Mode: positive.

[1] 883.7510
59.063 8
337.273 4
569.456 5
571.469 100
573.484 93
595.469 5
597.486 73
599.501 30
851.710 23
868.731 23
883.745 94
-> Best ion formula, uncertain: C55H99N2O6+. Another ion of the same compound would help confirm this. Retention 9.8 min.
Peak assignments: 337.273 C21H37O3+; 569.456 C37H61O4+; 868.731 C54H96N2O6+•; 883.745 C55H99N2O6+ (precursor)

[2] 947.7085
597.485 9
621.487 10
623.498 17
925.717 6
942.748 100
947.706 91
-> Best ion formula, uncertain: C61H96NaO6+. Retention 9.9 min.

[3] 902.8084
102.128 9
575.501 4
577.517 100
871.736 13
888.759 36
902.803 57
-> Best ion formula, uncertain: C57H108NO6+. Retention 10.0 min.
Peak assignments: 575.501 C37H67O4+; 577.517 C37H69O4+

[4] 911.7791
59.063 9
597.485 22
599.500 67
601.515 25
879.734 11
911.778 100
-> Best ion formula, uncertain: C57H103N2O6+. Another ion of the same compound would help confirm this. Retention 10.1 min.
Peak assignments: 601.515 C34H69N2O6+; 879.734 C56H97NO6+•; 911.778 C57H103N2O6+ (precursor)

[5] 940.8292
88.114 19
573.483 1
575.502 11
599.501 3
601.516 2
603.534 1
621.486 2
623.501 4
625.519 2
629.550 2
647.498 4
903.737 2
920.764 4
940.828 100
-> Best ion formula, uncertain: C60H110NO6+. Retention 10.1 min.

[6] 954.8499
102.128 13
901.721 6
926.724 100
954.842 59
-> Best ion formula, uncertain: C61H112NO6+. A better scan would help confirm this. Much of the strong signal is not assigned to this ion. Retention 10.1 min.

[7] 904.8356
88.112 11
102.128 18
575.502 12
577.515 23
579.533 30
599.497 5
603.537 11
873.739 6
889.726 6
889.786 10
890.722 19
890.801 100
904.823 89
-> By mass alone: 102.128 C6H16N+, 88.112 C5H14N+. Retention 10.2 min.

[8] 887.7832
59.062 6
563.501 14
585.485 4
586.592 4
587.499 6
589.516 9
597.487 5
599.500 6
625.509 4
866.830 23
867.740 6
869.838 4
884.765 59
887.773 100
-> Best ion formula, uncertain: C56H104NO6+. The selected precursor is its M+1 isotope peak. Retention 10.3 min.

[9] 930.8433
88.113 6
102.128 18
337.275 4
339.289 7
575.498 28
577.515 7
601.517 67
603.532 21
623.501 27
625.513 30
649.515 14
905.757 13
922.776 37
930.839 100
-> By mass alone: 102.128 C6H16N+, 88.113 C5H14N+. Retention 10.3 min.

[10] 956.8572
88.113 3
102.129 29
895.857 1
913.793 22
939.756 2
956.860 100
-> Best ion formula, uncertain: C61H114NO6+. Class: Glycerolipids. A better scan would help confirm this. Retention 10.3 min.

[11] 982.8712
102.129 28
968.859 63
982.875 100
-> Best ion formula, uncertain: C63H116NO6+. A better scan would help confirm this. Retention 10.4 min.
Peak assignments: 968.859 C62H114NO6+; 982.875 C63H116NO6+ (precursor)

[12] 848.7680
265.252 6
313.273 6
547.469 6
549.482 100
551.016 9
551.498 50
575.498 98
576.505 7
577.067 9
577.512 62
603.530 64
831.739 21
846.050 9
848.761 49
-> Ion formula C53H102NO6+; adduct and structure open. A better scan would help confirm this. Retention 10.4 min.

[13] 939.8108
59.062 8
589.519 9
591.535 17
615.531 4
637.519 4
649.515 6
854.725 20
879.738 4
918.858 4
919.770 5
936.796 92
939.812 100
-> Best ion formula, uncertain: C59H107N2O6+. Another ion of the same compound would help confirm this. Retention 10.4 min.

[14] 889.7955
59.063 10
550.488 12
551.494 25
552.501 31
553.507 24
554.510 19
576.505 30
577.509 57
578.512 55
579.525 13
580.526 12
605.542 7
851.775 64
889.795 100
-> Ion formula C55H105N2O6+; adduct and structure open. Another ion of the same compound would help confirm this. Retention 10.4 min.
Peak assignments: 552.501 C34H66NO4+; 577.509 C36H67NO4+•; 578.512 C36H68NO4+; 580.526 C36H70NO4+; 889.795 C55H105N2O6+ (precursor)

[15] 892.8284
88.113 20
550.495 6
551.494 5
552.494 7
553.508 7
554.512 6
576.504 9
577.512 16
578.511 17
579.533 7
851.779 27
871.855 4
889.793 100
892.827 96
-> Best ion formula, uncertain: C56H110NO6+. A better scan would help confirm this. Much of the strong signal is not assigned to this ion. Retention 10.4 min.

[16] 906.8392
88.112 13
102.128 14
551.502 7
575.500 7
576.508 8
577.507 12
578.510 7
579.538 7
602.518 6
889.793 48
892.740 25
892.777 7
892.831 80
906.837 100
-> By mass alone: 102.128 C6H16N+, 88.112 C5H14N+. Retention 10.4 min.

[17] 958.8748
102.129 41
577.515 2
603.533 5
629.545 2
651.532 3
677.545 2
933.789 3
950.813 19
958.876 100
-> Best ion formula, uncertain: C61H116NO6+. A better scan would help confirm this. Retention 10.5 min.

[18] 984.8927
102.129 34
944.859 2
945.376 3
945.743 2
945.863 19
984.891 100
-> Best ion formula, uncertain: C63H118NO6+. Retention 10.5 min.

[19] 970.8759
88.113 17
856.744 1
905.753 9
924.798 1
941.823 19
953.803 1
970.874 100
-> Best ion formula, uncertain: C62H116NO6+. Retention 10.6 min.

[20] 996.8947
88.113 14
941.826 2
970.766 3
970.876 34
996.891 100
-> Best ion formula, uncertain: C64H118NO6+. Retention 10.6 min.
Peak assignments: 970.876 C62H116NO6+; 996.891 C64H118NO6+ (precursor)

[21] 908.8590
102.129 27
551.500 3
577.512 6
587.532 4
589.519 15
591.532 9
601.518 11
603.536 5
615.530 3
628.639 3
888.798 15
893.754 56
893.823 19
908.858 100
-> Best ion formula, uncertain: C57H114NO6+. Retention 10.6 min.

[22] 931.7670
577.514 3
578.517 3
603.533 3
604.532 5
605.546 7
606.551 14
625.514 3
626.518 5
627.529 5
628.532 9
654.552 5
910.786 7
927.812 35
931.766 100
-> Ion formula C59H104NaO6+; adduct and structure open. Another ion of the same compound would help confirm this. Retention 10.6 min.

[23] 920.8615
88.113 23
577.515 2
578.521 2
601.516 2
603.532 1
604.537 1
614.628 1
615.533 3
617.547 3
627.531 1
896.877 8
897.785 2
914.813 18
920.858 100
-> Best ion formula, uncertain: C58H114NO6+. Retention 10.7 min.

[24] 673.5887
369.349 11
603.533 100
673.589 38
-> Best ion formula, uncertain: C47H77O2+. A better scan would help confirm this. Much of the strong signal is not assigned to this ion. Retention 10.7 min.

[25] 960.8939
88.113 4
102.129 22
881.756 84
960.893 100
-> Best ion formula, uncertain: C61H118NO6+. A better scan would help confirm this. Retention 10.7 min.

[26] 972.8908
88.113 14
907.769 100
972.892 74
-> Best ion formula, uncertain: C62H118NO6+. A better scan would help confirm this. Much of the strong signal is not assigned to this ion. Retention 10.7 min.

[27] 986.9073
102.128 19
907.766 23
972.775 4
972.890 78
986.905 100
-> Ion formula C63H120NO6+; adduct and structure open. A better scan would help confirm this. Retention 10.7 min.
Peak assignments: 972.890 C62H118NO6+; 986.905 C63H120NO6+ (precursor)

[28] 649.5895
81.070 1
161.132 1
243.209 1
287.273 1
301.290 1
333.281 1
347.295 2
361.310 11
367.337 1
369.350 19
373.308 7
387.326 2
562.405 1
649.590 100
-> Tentatively the lipid CE 18:2 (C45H76O2, [M+H]+). Retention 10.8 min.
Peak assignments: 81.070 C6H9+; 161.132 C12H17+; 287.273 C21H35+; 301.290 C22H37+; 347.295 C23H39O2+; 361.310 C24H41O2+; 367.337 C27H43+; 369.350 C27H45+; 373.308 C25H41O2+; 387.326 C26H43O2+; 649.590 C45H77O2+ (precursor)

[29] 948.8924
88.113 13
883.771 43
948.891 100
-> Ion formula C60H118NO6+; adduct and structure open. A better scan would help confirm this. Retention 10.9 min.

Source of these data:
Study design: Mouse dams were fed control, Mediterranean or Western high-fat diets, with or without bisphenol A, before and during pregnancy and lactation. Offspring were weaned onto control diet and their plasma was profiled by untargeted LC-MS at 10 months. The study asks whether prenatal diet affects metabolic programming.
Run type: pooled QC
Title: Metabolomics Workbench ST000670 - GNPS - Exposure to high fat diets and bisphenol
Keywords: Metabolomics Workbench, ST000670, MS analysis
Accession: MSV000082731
